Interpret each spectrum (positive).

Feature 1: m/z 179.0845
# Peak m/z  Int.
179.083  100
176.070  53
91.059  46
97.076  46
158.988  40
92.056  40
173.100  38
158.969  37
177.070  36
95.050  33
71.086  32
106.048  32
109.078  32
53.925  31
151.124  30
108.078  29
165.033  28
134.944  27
Ion formula probably C14H11+. This scan alone may not settle the call. RT 278 s.

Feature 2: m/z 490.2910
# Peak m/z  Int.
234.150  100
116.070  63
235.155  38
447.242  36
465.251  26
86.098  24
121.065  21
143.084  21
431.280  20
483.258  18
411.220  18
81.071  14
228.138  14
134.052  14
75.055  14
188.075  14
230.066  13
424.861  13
Ion formula probably C26H40N3O6+. RT 294 s.
Annotated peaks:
  411.220 C25H31O5+ (loss of CH9N3O)
  234.150 C14H20NO2+
  230.066 C9H12NO6+
  121.065 C8H9O+
  116.070 C5H10NO2+
  86.098 C5H12N+
  75.055 C2H7N2O+

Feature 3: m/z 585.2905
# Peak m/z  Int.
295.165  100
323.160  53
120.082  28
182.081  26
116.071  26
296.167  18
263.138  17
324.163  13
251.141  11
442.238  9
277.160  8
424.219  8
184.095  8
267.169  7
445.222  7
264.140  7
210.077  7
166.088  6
Likely formula C30H40N4O8 ([M+H]+, ion C30H41N4O8+). This scan alone may not settle the call. RT 271 s.
Annotated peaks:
  442.238 C29H32NO3+
  323.160 C16H23N2O5+
  295.165 C15H23N2O4+
  277.160 C20H21O+
  251.141 C13H19N2O3+
  210.077 C10H12NO4+
  182.081 C9H12NO3+
  166.088 C9H12NO2+
  120.082 C8H10N+
  116.071 C5H10NO2+

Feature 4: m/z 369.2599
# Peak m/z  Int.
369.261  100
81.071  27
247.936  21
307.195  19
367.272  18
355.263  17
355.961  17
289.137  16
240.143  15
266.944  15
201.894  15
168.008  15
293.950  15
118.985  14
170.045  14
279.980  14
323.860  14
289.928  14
Composition C19H38NaO5+; not identified further. This ion alone may not settle the call. Some main peaks are unassigned, so the spectrum may be mixed. RT 322 s.

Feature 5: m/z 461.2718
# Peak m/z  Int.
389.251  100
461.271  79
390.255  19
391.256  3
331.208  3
Likely formula C21H42O9 ([M+Na]+, ion C21H42NaO9+). RT 279 s.
Structure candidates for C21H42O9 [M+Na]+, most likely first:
  CC(O)COC(C)COC(C)COC(C)COC(C)COC(C)COCCC(=O)O: 0.24
  CC(O)COC(C)COC(C)COC(C)COC(C)COC(C)COC(C)C(=O)O (in silico): 0.11
  other: 0.65
Annotated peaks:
  461.271 C21H42NaO9+ (precursor)
  389.251 C18H38NaO7+ (loss of C3H4O2)

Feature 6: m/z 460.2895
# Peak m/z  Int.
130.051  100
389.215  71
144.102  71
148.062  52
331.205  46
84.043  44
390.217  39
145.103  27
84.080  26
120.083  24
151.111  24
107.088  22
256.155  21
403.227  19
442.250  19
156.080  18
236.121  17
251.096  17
Ion formula probably C23H42NO8+. This scan alone may not settle the call. RT 268 s.

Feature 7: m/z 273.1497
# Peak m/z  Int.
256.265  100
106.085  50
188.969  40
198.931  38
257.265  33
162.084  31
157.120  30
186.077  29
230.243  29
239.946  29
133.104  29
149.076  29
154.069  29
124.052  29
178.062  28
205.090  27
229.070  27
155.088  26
Ion formula probably C17H21O3+. This scan alone may not settle the call. Some main peaks are unassigned, so the spectrum may be mixed. RT 314 s.

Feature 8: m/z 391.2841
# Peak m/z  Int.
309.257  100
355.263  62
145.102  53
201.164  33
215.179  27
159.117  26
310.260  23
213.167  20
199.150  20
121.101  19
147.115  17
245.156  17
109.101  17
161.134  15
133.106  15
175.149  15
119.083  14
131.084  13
Composition C24H39O4+; not identified further. Likely class: Steroids and steroid derivatives. RT 344 s.
Annotated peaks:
  355.263 C24H35O2+ (loss of 2 H2O)
  245.156 C16H21O2+
  215.179 C16H23+
  201.164 C15H21+
  175.149 C13H19+
  159.117 C12H15+
  145.102 C11H13+
  121.101 C9H13+
  109.101 C8H13+

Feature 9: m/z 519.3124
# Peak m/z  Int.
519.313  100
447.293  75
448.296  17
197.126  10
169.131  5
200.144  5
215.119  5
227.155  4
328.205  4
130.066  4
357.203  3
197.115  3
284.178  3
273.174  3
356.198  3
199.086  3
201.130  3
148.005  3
Likely formula C24H48O10 ([M+Na]+, ion C24H48NaO10+). This scan alone may not settle the call. RT 299 s.
Structure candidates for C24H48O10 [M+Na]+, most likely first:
  CC(O)COC(C)COC(C)COC(C)COC(C)COC(C)COC(C)COCCC(=O)O: 0.16
  CC(O)COC(C)COC(C)COC(C)COC(C)COC(C)COC(C)COC(C)C(=O)O (in silico): 0.03
  other: 0.81
Annotated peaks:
  519.313 C24H48NaO10+ (precursor)
  447.293 C21H44NaO8+ (loss of C3H4O2)
  197.115 C9H18NaO3+

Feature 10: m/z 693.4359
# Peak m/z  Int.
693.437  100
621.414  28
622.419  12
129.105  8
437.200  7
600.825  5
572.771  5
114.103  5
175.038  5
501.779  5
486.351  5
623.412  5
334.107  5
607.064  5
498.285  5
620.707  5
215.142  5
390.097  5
Ion formula probably C33H66NaO13+. This ion alone may not settle the call. RT 355 s.

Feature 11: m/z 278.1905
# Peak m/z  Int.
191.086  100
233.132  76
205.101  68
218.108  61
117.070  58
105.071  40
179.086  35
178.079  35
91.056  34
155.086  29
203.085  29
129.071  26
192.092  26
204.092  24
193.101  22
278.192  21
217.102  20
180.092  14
Composition C20H24N+; not identified further. This scan alone may not settle the call. RT 336 s.
Annotated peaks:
  278.192 C20H24N+ (precursor)
  205.101 C16H13+ (loss of C4H11N)
  193.101 C15H13+ (loss of C5H11N)
  191.086 C15H11+ (loss of C5H13N)
  179.086 C14H11+ (loss of C6H13N)
  178.079 C14H10+•
  155.086 C12H11+
  129.071 C10H9+
  117.070 C9H9+
  105.071 C8H9+

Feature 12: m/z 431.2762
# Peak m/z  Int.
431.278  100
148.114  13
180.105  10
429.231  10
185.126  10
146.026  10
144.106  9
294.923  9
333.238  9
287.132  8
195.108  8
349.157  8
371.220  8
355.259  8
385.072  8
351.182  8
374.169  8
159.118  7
Ion formula probably C24H40NaO5+. This scan alone may not settle the call. RT 284 s.

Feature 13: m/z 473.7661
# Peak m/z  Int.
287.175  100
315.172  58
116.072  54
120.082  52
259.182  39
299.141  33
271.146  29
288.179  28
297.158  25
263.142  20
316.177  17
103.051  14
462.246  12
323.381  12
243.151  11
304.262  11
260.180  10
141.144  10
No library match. No confident formula. Low-mass fragments fit 120.082 C8H10N+, 116.072 C5H10NO2+. Commonly read as 120.082 (phenylalanine immonium), though other structures fit. RT 350 s.

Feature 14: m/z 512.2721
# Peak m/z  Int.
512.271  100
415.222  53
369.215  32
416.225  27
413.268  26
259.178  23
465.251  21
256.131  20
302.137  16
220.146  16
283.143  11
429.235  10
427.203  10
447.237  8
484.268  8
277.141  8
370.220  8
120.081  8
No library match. No confident formula. Low-mass fragments fit 120.081 C8H10N+. RT 300 s.

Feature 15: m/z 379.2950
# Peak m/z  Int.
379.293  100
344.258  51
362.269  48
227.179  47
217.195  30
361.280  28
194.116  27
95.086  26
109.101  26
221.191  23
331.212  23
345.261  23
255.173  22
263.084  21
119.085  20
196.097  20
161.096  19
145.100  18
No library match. No confident formula. Precursor loses NH3 to 362.269, H2O + NH3 to 344.258. Low-mass fragments fit 109.101 C8H13+, 95.086 C7H11+. RT 287 s.

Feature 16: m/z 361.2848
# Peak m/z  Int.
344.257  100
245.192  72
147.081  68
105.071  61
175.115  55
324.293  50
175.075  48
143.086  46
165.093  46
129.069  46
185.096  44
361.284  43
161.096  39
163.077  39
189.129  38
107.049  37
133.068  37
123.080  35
Composition C22H37N2O2+; not identified further. This scan alone may not settle the call. RT 296 s.

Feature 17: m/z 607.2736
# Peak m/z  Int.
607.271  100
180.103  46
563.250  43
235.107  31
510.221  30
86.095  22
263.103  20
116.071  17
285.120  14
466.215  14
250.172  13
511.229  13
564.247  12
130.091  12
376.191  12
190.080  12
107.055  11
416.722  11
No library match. No confident formula. Low-mass fragments fit 116.071 C5H10NO2+. RT 272 s.

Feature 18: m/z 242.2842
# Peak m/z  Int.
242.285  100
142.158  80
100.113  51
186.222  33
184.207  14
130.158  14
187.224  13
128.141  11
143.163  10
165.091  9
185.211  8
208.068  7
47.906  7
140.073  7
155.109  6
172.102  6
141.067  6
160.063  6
Composition C16H36N+; not identified further. This scan alone may not settle the call. RT 287 s.

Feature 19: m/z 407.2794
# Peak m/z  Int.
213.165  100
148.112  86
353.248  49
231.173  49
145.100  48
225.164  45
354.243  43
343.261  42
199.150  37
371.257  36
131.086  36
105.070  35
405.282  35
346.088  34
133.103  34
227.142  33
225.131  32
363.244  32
Composition C24H39O5+; not identified further. Some main peaks are unassigned, so the spectrum may be mixed. RT 273 s.

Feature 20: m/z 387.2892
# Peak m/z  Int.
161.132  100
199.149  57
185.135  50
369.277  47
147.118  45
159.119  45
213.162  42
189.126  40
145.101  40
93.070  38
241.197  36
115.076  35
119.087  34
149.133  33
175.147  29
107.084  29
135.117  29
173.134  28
Composition C25H39O3+; not identified further. RT 335 s.

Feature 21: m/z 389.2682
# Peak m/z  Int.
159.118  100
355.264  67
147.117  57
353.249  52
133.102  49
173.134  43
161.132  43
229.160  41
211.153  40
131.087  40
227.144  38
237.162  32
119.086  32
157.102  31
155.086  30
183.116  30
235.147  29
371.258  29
Composition C24H37O4+; not identified further. RT 298 s.

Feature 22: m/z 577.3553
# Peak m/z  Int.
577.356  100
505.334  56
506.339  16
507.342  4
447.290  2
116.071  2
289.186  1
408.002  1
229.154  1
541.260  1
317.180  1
Ion formula probably C40H46N2Na+. This ion alone may not settle the call. RT 320 s.

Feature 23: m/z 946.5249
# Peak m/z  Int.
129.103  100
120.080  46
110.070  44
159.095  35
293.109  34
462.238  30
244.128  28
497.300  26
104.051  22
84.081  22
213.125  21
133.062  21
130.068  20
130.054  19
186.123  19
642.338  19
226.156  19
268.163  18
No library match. No confident formula. Low-mass fragments fit 129.103 C6H13N2O+, 84.081 C5H10N+. Commonly read as 84.081 (lysine or pipecolate immonium), though other structures fit. RT 358 s.

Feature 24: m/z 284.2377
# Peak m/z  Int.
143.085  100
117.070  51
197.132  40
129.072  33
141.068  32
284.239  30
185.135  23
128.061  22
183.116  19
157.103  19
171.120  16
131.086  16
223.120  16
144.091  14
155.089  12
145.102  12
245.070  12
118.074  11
Composition C20H30N+; not identified further. This scan alone may not settle the call. RT 319 s.

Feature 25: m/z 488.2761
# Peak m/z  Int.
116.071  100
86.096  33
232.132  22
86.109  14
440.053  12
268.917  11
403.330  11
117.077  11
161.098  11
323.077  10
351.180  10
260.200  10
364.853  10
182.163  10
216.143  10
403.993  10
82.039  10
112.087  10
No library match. No confident formula. Low-mass fragments fit 116.071 C5H10NO2+, 112.087 C5H10N3+, 86.096 C5H12N+. Commonly read as 86.096 (leucine or isoleucine immonium), though other structures fit. RT 333 s.

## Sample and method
Organism: Mus musculus
Instrument: maXis
Study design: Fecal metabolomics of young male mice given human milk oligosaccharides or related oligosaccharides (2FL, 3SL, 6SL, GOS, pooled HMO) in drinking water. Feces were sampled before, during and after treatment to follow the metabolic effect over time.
Run details: time: day of treatment: d1; treatment stage: Treatment; material: feces; method: C18 reverse phase, positive ESI LC-MS/MS; treatment: 2FL in drinking water
MassIVE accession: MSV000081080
